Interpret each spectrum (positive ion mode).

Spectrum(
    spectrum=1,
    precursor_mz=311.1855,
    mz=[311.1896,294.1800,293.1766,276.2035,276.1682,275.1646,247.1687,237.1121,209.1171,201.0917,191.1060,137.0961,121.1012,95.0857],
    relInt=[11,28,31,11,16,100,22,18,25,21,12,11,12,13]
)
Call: Peaks explained: 275.1646 C17H23O3+, 247.1687 C16H23O2+, 209.1171 C12H17O3+. Ion C17H27O5+, likely [M+H]+ of C17H26O5; structure open. Confidence 0.81. It comes off at 8.8 min.

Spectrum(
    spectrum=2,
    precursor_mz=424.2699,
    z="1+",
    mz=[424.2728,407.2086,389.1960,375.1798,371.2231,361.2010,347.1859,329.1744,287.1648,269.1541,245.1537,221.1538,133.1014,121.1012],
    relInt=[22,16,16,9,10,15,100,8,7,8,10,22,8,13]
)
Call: Fragment formulas: 361.2010 C21H29O5+, 347.1859 C20H27O5+, 221.1538 C14H21O2+. Ion C23H38NO6+, likely [M+NH4]+ of C23H34O6; structure open. Confidence 0.85. It comes off at 8.5 min.

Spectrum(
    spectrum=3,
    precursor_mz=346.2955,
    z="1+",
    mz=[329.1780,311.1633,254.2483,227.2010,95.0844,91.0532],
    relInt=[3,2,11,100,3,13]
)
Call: Tentative formulas, best first: C19H40NO4+, score 0.60. Assuming C19H40NO4+: peaks explained: 254.2483 C16H32NO+, 227.2010 C14H27O2+. It comes off at 8.7 min.

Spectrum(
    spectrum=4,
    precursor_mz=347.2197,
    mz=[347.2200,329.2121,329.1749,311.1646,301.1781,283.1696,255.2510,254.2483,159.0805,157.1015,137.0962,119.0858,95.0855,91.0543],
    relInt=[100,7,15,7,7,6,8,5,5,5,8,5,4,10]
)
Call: Ion C19H32NaO4+, likely [M+Na]+ of C19H32O4; structure open. This ion alone may not settle the call. Confidence 0.88. It comes off at 8.8 min.

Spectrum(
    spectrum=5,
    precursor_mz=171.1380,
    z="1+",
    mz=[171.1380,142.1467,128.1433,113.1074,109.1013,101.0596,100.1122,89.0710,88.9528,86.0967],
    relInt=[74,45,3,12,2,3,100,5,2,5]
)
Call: Ion C10H19O2+, likely [M+H]+ of C10H18O2; structure open. Much of the strong signal is not assigned to this ion. It comes off at 8.5 min.

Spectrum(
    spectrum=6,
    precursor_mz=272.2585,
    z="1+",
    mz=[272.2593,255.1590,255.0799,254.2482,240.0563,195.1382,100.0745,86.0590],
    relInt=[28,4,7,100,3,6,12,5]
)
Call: Ion C16H34NO2+, likely [M+H]+ of C16H33NO2; structure open. This scan alone may not settle the call. Confidence 0.84. It comes off at 8.4 min.

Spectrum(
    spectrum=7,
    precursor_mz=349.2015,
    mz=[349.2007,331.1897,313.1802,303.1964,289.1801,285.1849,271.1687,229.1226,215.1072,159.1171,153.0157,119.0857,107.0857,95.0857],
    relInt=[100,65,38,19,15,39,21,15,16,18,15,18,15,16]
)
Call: Main product ions: 313.1802 C20H25O3+, 285.1849 C19H25O2+. Ion C20H29O5+, likely [M+H]+ of C20H28O5; structure open. Confidence 0.85. It comes off at 8.7 min.

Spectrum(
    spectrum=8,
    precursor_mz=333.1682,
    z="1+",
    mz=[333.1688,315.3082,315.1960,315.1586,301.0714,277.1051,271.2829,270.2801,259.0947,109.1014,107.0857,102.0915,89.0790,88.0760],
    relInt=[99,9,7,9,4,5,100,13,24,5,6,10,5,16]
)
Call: Best ion formula, uncertain: C17H26NaO5+. This ion alone may not settle the call. It comes off at 8.8 min.

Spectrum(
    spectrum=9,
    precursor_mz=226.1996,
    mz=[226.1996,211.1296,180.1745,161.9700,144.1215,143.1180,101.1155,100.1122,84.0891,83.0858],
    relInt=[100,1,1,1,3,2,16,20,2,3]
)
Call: Dicyclohexylurea, O=C(NC1CCCCC1)NC1CCCCC1; C13H24N2O, [M+H]+. No standard was run. Likely class: Organic carbonic acids and derivatives. The selected precursor is its M+1 isotope peak. Confidence 0.91. It comes off at 8.4 min.

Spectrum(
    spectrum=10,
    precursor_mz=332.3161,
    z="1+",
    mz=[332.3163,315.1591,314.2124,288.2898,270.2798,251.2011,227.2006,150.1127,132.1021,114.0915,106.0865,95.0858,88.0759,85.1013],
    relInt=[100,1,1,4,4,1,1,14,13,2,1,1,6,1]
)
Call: [M]+ of C19H42NO3; probably tris(2-hydroxyethyl)-tridecylazanium, CCCCCCCCCCCCC[N+](CCO)(CCO)CCO or a near isomer. Likely class: Organonitrogen compounds. Confidence 0.73. It comes off at 8.5 min.
Chance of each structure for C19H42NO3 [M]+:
tris(2-hydroxyethyl)-tridecylazanium, CCCCCCCCCCCCC[N+](CCO)(CCO)CCO (0.73)
not listed (0.27)

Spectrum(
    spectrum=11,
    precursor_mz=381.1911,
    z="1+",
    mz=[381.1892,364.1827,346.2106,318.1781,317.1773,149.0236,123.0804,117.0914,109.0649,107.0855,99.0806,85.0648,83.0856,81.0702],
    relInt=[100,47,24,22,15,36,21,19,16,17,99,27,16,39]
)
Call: Ion C20H29O7+, likely [M+H]+ of C20H28O7; structure open. Confidence 0.82. It comes off at 8.4 min.

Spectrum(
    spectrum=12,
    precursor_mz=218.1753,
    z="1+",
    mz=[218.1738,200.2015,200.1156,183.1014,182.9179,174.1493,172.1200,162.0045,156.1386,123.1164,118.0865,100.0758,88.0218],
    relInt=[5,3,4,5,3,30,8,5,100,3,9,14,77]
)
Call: Assigned ions: 174.1493 C9H20NO2+, 156.1386 C9H18NO+, 100.0758 C5H10NO+. Ion C11H24NO3+, likely [M+H]+ of C11H23NO3; structure open. Confidence 0.74. It comes off at 8.4 min.

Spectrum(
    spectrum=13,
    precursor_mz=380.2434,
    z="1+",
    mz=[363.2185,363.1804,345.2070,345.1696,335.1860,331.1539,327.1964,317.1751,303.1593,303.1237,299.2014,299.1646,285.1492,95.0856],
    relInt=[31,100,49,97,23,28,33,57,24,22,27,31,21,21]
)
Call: Fragments: 345.2070 C21H29O4+, 317.1751 C19H25O4+. Ion C21H34NO5+, likely [M+NH4]+ of C21H30O5; structure open. Confidence 0.90. It comes off at 8.5 min.

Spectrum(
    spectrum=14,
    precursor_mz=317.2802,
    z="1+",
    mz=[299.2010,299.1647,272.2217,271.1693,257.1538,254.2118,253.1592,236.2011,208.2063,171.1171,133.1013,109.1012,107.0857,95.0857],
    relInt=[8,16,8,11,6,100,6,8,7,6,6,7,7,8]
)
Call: Best ion formula, uncertain: C17H37N2O3+. This ion alone may not settle the call. Confidence 0.63. It comes off at 8.6 min.

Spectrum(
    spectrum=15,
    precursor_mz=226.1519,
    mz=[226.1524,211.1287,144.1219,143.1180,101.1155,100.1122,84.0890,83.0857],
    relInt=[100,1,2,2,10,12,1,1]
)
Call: Ion formula C13H21O3+; adduct and structure open. The selected precursor is its M+1 isotope peak. It comes off at 8.4 min.

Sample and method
Source given for the study: Ocean Environmental Samples
MS platform: Q Exactive
Study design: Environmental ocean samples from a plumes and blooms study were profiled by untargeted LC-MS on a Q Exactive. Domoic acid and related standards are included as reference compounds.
Sample: method: Q Exactive LC-MS
Dataset: 220420 PlumesBlooms EnvMetabOrbi
Accession: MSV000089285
